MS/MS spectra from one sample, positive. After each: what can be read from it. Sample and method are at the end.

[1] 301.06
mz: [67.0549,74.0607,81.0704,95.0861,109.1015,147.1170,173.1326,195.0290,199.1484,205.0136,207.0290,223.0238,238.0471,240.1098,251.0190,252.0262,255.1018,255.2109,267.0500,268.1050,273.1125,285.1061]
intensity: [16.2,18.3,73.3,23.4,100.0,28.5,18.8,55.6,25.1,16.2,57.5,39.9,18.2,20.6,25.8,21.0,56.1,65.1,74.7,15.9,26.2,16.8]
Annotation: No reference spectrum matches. Formula: undetermined. Low-mass fragments fit 109.1015 C8H13+, 95.0861 C7H11+, 81.0704 C6H9+, 74.0607 C3H8NO+, 67.0549 C5H7+. RT 4.8 min.

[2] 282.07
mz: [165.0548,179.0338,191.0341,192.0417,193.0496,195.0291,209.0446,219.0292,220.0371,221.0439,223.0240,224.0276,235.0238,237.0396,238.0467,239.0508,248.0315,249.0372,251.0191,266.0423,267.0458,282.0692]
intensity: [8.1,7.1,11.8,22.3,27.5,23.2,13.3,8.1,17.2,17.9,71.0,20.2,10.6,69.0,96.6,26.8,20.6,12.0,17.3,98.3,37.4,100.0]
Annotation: Best ion formula, uncertain: C13H13O7+. What was isolated is the M+1 isotope of that ion. RT 4.8 min.

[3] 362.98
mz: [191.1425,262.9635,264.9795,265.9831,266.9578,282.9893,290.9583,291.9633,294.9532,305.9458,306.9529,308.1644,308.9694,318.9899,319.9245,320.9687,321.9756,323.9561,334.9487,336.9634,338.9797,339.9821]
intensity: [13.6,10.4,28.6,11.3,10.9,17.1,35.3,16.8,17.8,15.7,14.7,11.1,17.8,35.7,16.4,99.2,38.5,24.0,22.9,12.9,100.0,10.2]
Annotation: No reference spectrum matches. Formula: undetermined. RT 4.8 min.

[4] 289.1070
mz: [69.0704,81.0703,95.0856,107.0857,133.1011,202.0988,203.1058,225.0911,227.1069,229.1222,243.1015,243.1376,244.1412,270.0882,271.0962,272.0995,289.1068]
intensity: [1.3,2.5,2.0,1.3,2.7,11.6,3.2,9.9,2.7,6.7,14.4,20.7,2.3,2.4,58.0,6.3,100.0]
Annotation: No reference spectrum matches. Formula: undetermined. RT 4.9 min.

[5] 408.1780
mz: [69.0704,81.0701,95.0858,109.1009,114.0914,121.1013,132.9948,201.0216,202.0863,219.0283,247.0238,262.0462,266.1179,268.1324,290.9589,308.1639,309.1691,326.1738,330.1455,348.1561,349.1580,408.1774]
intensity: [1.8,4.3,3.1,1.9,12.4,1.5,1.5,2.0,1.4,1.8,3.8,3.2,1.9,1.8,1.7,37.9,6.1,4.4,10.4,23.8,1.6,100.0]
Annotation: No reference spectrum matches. Formula: undetermined. Low-mass fragments fit 95.0858 C7H11+, 81.0701 C6H9+. RT 4.8 min.

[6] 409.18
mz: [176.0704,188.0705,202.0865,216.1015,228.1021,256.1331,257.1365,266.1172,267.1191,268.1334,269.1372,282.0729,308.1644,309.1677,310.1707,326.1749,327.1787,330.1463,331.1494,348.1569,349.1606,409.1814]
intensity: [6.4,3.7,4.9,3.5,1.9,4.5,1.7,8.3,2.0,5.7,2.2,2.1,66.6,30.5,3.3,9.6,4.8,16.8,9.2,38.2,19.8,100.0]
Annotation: Best ion formula, uncertain: C22H27NNaO5+. What was isolated is the M+1 isotope of that ion. RT 4.8 min.

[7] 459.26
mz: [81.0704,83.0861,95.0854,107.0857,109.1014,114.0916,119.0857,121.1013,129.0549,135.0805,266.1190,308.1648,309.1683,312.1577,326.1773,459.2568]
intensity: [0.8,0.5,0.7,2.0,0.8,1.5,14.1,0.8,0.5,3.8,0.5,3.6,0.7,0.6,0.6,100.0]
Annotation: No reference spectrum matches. Formula: undetermined. Low-mass fragments fit 119.0857 C9H11+, 114.0916 C6H12NO+, 109.1014 C8H13+, 107.0857 C8H11+, 81.0704 C6H9+. RT 4.9 min.

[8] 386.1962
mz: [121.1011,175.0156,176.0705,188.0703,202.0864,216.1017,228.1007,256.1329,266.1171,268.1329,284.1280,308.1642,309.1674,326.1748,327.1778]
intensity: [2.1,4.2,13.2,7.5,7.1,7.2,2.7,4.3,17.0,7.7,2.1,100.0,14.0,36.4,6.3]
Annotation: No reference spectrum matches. Formula: undetermined. RT 4.8 min.

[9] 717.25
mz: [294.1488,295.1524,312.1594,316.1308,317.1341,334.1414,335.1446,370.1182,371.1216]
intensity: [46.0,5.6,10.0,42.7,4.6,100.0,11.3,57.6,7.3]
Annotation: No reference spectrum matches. Formula: undetermined. RT 4.9 min.

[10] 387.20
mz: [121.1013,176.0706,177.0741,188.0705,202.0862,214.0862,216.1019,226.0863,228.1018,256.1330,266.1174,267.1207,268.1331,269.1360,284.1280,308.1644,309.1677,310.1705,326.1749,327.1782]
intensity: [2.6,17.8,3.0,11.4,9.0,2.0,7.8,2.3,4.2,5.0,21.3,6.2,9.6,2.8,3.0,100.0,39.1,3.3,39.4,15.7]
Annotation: C22H28NO5+; most likely C22H27NO5 as [M+H]+. No structure assigned. Likely class: Quinolines and derivatives. What was isolated is the M+1 isotope of that ion. RT 4.8 min.

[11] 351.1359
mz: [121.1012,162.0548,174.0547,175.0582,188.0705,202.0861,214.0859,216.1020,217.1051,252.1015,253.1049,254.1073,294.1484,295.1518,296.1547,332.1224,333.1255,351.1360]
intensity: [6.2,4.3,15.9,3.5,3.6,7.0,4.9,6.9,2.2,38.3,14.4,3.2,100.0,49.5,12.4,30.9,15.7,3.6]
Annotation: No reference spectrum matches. Formula: undetermined. RT 4.9 min.

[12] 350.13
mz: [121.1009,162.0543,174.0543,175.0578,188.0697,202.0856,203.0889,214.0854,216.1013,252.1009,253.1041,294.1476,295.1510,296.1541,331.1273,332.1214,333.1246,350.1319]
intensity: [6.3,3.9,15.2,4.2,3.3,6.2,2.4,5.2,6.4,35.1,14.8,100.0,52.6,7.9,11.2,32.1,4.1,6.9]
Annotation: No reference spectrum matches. Formula: undetermined. RT 4.8 min.

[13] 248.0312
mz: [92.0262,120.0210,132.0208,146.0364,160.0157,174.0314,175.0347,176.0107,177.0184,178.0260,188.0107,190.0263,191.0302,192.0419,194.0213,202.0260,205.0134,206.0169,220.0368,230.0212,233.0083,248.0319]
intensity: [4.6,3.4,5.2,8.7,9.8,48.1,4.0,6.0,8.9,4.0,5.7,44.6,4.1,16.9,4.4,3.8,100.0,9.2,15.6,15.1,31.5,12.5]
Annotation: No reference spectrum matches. Formula: undetermined. RT 4.8 min.

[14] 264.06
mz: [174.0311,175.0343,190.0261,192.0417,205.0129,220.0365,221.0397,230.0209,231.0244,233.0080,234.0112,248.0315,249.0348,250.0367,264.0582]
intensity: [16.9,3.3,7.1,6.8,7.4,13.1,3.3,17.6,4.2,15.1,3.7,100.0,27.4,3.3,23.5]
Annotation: Best ion formula, uncertain: C13H11O6+. What was isolated is the M+1 isotope of that ion. RT 4.9 min.

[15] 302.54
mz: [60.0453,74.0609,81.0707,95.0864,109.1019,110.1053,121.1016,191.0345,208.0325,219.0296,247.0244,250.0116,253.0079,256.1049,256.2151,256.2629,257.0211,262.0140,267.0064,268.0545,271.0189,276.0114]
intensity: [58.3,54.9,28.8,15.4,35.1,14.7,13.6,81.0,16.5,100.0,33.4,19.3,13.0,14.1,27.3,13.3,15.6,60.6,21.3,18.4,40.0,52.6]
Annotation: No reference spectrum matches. Formula: undetermined. Low-mass fragments fit 95.0864 C7H11+, 81.0707 C6H9+, 74.0609 C3H8NO+, 60.0453 C2H6NO+. RT 4.8 min.

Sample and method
Species: Euphorbiaceae
Mass spectrometer: Q-Exactive Plus
Preparation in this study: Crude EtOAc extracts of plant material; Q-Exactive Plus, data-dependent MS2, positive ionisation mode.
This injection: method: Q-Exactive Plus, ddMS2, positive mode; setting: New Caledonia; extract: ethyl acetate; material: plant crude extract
Data set: New Caledonian Euphorbiaceae part1
Tags: euphorbiaceae, new-caledonia
